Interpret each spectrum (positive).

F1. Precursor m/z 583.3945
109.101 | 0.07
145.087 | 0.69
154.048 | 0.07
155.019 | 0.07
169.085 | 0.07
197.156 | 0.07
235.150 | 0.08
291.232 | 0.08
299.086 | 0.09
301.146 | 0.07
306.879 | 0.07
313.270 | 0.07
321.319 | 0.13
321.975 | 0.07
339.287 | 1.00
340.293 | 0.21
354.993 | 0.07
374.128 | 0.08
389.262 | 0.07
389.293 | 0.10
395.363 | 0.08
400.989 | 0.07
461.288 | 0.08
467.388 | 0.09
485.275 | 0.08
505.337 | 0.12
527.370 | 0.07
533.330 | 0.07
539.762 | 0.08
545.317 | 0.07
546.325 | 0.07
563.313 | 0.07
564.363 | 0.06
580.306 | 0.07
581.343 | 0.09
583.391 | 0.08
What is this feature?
Fragments with one fitting formula: 145.087 C7H13O3+, 109.101 C8H13+. No confident formula. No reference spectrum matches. RT 8.3 min.

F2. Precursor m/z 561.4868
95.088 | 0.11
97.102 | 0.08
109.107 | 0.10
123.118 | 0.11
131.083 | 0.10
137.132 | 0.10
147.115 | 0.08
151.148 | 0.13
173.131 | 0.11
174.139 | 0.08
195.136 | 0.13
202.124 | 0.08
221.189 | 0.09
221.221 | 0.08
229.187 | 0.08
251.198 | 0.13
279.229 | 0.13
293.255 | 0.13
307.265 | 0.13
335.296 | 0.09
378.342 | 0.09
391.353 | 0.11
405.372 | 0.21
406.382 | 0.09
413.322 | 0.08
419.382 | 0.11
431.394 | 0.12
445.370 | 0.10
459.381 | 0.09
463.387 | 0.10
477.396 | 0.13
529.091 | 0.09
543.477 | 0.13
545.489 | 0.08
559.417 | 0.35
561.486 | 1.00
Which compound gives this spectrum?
Ion formula probably C36H65O4+. RT 8.7 min.

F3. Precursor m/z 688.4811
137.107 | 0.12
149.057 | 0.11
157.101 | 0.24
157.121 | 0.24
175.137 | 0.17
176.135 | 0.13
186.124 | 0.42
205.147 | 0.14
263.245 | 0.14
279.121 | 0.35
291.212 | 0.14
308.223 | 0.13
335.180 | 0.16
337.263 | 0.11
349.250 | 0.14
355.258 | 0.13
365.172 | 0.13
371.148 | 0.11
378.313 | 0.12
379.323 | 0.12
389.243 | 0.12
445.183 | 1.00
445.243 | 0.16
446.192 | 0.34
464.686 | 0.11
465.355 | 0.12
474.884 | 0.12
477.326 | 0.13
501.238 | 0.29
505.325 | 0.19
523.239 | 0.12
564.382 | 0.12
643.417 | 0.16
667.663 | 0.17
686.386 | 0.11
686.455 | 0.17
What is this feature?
Fragments with one fitting formula: 157.101 C12H13+, 137.107 C8H13N2+. No confident formula. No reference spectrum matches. RT 9.4 min.

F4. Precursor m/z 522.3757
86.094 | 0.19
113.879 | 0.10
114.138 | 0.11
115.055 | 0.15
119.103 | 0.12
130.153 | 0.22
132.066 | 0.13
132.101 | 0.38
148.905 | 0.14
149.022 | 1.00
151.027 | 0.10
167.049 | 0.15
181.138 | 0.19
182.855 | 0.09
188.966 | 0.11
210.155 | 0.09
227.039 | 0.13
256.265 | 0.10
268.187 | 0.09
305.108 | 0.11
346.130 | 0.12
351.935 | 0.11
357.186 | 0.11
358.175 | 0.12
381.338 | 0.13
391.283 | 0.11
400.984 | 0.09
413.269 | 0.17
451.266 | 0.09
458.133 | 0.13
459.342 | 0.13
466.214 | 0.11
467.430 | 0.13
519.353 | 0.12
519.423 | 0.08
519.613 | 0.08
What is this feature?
Ion formula probably C30H52NO6+. A better scan would help confirm this. RT 9.9 min.

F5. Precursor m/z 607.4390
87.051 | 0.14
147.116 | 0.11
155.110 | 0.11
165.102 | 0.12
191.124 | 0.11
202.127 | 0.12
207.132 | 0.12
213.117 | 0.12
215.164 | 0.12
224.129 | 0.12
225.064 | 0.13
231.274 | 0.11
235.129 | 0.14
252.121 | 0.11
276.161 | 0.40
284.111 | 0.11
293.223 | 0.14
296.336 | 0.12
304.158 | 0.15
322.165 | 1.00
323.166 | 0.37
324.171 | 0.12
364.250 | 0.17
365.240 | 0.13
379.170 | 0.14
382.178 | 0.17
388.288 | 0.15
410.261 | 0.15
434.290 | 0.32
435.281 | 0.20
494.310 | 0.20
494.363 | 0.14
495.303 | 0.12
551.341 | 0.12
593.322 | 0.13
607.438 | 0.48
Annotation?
Fragments with one fitting formula: 147.116 C11H15+. No confident formula. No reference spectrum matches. RT 10.2 min.

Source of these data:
Organism or sample type: Mus musculus
MS platform: maXis
Study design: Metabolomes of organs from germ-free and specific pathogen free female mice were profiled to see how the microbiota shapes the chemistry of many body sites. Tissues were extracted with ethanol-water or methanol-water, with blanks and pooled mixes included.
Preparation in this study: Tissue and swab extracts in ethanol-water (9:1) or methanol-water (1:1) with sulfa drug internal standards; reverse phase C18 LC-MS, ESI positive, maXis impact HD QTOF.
Run details: extract: methanol-water (1:1); genotype: specific pathogen free; sex: female; method: extraction methanol-water (1:1); C18 positive ESI; health: healthy
Title: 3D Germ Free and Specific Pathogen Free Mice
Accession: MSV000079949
